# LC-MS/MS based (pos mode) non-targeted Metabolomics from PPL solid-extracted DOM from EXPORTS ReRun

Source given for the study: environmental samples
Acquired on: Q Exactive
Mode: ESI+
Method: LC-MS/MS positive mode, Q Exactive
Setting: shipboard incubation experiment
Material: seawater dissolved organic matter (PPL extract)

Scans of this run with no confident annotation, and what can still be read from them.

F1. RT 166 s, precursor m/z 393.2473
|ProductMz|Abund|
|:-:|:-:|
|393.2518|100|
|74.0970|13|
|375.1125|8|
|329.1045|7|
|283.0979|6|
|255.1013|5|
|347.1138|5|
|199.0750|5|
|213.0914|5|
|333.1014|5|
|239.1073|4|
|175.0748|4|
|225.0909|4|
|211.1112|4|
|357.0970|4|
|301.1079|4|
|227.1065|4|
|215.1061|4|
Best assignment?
Small ions: 74.0970 C4H12N+. Formula: undetermined. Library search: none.

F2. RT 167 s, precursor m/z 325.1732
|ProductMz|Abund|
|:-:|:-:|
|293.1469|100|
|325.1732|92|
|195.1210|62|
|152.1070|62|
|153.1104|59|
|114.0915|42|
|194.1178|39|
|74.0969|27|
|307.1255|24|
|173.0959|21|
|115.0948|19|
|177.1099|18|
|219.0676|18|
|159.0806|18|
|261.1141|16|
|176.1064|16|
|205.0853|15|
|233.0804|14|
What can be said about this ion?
Ion formula probably C14H26N2NaO5+. Another ion of the same compound would help confirm this.

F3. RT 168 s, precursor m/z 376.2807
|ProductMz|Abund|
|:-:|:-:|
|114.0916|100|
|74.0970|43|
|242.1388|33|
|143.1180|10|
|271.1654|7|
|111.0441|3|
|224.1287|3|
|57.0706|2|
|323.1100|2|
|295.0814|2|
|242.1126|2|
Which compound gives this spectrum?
Ion formula probably C18H38N3O5+. Another ion of the same compound would help confirm this.
Peak formulas, by exact mass: 74.0970: C4H12N+; 114.0916: C6H12NO+; 143.1180: C7H15N2O+

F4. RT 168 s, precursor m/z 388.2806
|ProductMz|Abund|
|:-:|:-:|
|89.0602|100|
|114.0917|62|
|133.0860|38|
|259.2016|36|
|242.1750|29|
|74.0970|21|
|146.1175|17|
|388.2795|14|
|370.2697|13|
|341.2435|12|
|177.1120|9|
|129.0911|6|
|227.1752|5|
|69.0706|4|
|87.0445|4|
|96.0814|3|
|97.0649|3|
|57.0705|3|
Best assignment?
Likely formula C19H37N3O5 ([M+H]+, ion C19H38N3O5+).
Peak formulas, by exact mass: 69.0706: C5H9+; 74.0970: C4H12N+; 114.0917: C6H12NO+; 129.0911: C7H13O2+; 146.1175: C7H16NO2+; 242.1750: C13H24NO3+; 259.2016: C13H27N2O3+; 388.2795: C19H38N3O5+ (precursor)

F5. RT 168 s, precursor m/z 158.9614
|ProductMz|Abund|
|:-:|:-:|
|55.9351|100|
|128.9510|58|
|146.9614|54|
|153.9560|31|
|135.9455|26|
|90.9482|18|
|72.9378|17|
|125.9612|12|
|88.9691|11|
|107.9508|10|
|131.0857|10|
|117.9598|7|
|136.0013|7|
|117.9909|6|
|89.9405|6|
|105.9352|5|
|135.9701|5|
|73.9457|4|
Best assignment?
Likely inorganic or metal-containing ion.

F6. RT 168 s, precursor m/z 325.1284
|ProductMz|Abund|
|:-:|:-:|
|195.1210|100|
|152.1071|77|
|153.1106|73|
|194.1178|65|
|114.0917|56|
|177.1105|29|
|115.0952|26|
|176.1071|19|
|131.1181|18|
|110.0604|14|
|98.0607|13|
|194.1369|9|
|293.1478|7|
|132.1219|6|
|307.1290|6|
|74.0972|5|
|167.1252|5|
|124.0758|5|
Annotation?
Ion formula probably C16H21O7+. This scan alone may not settle the call. Some main peaks are unassigned, so the spectrum may be mixed.

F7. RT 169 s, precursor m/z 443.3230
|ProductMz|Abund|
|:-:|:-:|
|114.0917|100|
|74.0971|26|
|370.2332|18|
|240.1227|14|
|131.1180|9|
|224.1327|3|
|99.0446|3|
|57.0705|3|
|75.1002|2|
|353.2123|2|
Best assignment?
Small ions: 131.1180 C6H15N2O+, 114.0917 C6H12NO+, 74.0971 C4H12N+. Formula candidates: C22H43N4O5+, score 0.33. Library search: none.

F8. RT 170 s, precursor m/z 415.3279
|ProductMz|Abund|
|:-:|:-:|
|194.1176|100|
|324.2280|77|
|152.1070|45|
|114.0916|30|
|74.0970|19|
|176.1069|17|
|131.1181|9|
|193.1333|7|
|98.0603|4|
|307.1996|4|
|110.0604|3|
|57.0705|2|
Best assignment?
Small ions: 131.1181 C6H15N2O+, 114.0916 C6H12NO+, 74.0970 C4H12N+. Formula: undetermined. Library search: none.
